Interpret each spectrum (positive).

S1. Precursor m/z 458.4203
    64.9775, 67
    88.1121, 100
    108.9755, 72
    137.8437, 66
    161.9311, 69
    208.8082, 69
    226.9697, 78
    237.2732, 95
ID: Tentative composition C27H56NO4+. Much of the strong signal is not assigned to this ion. Elutes at 18.9 min. Collision energy 21.

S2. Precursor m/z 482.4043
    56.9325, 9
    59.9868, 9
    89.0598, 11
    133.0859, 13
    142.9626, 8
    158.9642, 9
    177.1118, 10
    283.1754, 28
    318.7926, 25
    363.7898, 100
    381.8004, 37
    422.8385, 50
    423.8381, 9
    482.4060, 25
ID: Tentative composition C25H56NO7+. This spectrum alone may not be enough to confirm it. Much of the strong signal is not assigned to this ion. The spectrum may be mixed. Elutes at 18.9 min. Collision energy 21.

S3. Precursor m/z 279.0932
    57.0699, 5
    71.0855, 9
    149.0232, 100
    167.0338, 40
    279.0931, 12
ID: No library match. Formula: undetermined. The spectrum may be mixed. Elutes at 18.9 min. Collision energy 21.

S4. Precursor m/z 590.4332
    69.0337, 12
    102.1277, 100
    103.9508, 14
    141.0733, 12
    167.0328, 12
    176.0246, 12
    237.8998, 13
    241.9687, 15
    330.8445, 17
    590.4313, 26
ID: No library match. Formula: undetermined. Elutes at 18.9 min. Collision energy 21.

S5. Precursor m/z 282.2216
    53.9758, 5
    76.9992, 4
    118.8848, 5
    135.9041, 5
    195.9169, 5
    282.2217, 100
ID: Tentative composition C20H28N+. Elutes at 18.9 min. Collision energy 21.

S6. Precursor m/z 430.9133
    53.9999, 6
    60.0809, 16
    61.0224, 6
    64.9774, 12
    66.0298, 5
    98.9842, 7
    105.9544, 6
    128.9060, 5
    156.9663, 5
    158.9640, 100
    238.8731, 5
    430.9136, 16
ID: Likely inorganic or metal-containing ion. A better scan would help confirm this. Estimated probability 0.78. The spectrum may be mixed. Elutes at 19.0 min. Collision energy 21.

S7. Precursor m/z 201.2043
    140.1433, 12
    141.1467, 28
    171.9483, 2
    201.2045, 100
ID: Ion formula C12H26NO+; adduct and structure open. What was isolated is the M+1 isotope of that ion. Elutes at 19.0 min. Collision energy 21.

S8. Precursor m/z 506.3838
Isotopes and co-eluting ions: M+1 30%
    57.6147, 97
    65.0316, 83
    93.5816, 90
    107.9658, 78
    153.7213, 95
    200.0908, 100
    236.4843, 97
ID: Tentative composition C30H52NO5+. Much of the strong signal is not assigned to this ion. Elutes at 19.1 min. Collision energy 21.

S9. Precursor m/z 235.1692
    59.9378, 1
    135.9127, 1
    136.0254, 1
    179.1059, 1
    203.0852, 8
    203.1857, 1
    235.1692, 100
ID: Tentative composition C15H23O2+. A better scan would help confirm this. Elutes at 19.1 min. Collision energy 21.

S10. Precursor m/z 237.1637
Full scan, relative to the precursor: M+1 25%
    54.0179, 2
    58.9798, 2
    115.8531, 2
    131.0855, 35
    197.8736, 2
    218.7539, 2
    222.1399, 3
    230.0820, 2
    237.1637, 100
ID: Tentative composition C18H21+. Estimated probability 0.74. Elutes at 19.1 min. Collision energy 21.
Assigned peaks: m/z 131.0855 C10H11+; m/z 237.1637 precursor

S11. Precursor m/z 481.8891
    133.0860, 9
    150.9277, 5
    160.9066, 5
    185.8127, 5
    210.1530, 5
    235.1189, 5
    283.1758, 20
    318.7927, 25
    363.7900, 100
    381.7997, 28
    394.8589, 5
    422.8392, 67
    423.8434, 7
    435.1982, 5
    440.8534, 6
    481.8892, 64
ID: Likely inorganic or metal-containing ion. Estimated probability 0.80. The spectrum may be mixed. Elutes at 19.1 min. Collision energy 21.

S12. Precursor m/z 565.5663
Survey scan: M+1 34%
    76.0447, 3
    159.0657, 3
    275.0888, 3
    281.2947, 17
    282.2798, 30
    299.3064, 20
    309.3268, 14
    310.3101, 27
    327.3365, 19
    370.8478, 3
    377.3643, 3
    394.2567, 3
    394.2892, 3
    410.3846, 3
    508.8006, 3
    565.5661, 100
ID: [M+H]+ of C36H72N2O2; probably N-[2-(hexadecanoylamino)ethyl]octadecanamide, CCCCCCCCCCCCCCCCCC(=O)NCCNC(=O)CCCCCCCCCCCCCCC or a near isomer. Estimated probability 0.72. Elutes at 19.1 min. Collision energy 21.
Candidates for C36H72N2O2 [M+H]+, with the chance of each: N-[2-(hexadecanoylamino)ethyl]octadecanamide, CCCCCCCCCCCCCCCCCC(=O)NCCNC(=O)CCCCCCCCCCCCCCC 72%; none of these 28%
Assigned peaks: m/z 281.2947 C18H37N2+; m/z 282.2798 C18H36NO+; m/z 299.3064 C18H39N2O+; m/z 309.3268 C20H41N2+; m/z 310.3101 C20H40NO+; m/z 327.3365 C20H43N2O+; m/z 565.5661 precursor

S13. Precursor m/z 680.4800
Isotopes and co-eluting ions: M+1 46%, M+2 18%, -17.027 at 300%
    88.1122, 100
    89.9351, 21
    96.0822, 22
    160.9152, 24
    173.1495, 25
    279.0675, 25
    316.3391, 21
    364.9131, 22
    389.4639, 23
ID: Ion formula C42H67NO4P+; adduct and structure open. This ion alone may not settle the call. Elutes at 19.1 min. Collision energy 21.

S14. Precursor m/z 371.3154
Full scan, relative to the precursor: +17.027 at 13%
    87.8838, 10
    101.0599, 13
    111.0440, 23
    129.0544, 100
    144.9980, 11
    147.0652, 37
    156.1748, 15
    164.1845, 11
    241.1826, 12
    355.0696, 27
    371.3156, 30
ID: [M+H]+ of C22H42O4, probably Di(2-ethylhexyl) adipate, CCCCC(CC)COC(=O)CCCCC(=O)OCC(CC)CCCC. Estimated probability 0.72. Elutes at 19.2 min. Collision energy 21.
Candidates for C22H42O4 [M+H]+, with the chance of each: Di(2-ethylhexyl) adipate, CCCCC(CC)COC(=O)CCCCC(=O)OCC(CC)CCCC 72%; Dioctyl adipate, CCCCCCCCOC(=O)CCCCC(=O)OCCCCCCCC 7%; none of these 21%
Assigned peaks: m/z 101.0599 C5H9O2+; m/z 111.0440 C6H7O2+; m/z 129.0544 C6H9O3+; m/z 147.0652 C6H11O4+; m/z 371.3156 precursor

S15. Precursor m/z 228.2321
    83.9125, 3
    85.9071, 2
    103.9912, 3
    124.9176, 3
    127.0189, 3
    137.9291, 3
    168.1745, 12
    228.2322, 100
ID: Likely formula C14H29NO ([M+H]+, ion C14H30NO+). Elutes at 19.2 min. Collision energy 21.

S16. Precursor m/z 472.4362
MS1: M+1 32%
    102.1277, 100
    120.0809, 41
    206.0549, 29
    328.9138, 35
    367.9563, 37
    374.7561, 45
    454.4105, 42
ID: Tentative composition C28H58NO4+. A better scan would help confirm this. Much of the strong signal is not assigned to this ion. Elutes at 19.2 min. Collision energy 21.

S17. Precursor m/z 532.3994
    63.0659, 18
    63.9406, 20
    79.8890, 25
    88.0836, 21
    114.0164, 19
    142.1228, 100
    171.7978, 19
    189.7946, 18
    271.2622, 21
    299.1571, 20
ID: Tentative composition C32H54NO5+. A better scan would help confirm this. Much of the strong signal is not assigned to this ion. The spectrum may be mixed. Elutes at 19.2 min. Collision energy 21.

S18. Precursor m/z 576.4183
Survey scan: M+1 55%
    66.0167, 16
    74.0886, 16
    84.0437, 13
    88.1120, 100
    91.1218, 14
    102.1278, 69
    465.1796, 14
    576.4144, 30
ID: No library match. Formula: undetermined. Elutes at 19.2 min. Collision energy 21.

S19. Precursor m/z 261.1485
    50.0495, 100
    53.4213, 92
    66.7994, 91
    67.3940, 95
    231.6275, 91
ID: Ion formula C16H21O3+; adduct and structure open. A better scan would help confirm this. Much of the strong signal is not assigned to this ion. Elutes at 19.2 min. Collision energy 21.

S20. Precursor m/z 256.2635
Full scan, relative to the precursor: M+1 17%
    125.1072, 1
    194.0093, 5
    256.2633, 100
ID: Ion formula C16H34NO+; adduct and structure open. May be an in-source fragment. Elutes at 19.2 min. Collision energy 21.

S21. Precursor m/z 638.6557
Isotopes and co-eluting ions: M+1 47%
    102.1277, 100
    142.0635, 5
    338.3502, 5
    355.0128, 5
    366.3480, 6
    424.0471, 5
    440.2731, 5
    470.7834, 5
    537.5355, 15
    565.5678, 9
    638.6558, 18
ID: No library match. Tentative formulas, best first: C40H84N3O2+ (score 0.48, explains 52%). Elutes at 19.3 min. Collision energy 21.

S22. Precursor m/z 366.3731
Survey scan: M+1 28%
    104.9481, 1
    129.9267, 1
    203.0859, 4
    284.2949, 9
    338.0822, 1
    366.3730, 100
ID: Tentative composition C24H48NO+. Estimated probability 0.89. Elutes at 19.3 min. Collision energy 21.
Assigned peaks: m/z 284.2949 C18H38NO+ (C6H10 lost); m/z 366.3730 precursor

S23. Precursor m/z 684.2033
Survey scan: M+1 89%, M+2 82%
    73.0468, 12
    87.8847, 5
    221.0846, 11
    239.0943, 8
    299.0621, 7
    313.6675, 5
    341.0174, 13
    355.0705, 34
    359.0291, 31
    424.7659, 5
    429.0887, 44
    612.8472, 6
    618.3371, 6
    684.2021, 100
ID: Likely siloxane background ion. Estimated probability 0.95. Elutes at 19.3 min. Collision energy 21.

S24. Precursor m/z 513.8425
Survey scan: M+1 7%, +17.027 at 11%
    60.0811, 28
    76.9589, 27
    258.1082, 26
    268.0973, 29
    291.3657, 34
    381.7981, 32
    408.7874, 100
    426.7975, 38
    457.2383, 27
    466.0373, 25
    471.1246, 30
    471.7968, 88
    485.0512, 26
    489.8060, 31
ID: Likely inorganic or metal-containing ion. A better scan would help confirm this. Estimated probability 0.78. Elutes at 19.3 min. Collision energy 21.

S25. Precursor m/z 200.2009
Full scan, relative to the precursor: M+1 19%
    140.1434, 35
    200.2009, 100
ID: Likely formula C12H25NO ([M+H]+, ion C12H26NO+). Estimated probability 0.76. Elutes at 19.3 min. Collision energy 21.
Assigned peaks: m/z 140.1434 C9H18N+ (C3H8O lost); m/z 200.2009 precursor

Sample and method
Source: Homo sapiens; human cytomegalovirus
Acquired on: Thermo Orbitrap Exploris 240
Preparation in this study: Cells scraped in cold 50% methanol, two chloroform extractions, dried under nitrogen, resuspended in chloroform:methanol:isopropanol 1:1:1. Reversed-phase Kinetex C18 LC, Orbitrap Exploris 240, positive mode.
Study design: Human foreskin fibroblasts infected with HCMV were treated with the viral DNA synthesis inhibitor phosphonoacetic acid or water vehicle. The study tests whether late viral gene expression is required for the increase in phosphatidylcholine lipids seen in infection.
Sample: method: positive mode, reversed phase C18; material: cultured primary fibroblast cells; strain: primary human foreskin fibroblasts (HFF); time: 72 hours post infection; treatment: HCMV infection with vehicle (water)
Study: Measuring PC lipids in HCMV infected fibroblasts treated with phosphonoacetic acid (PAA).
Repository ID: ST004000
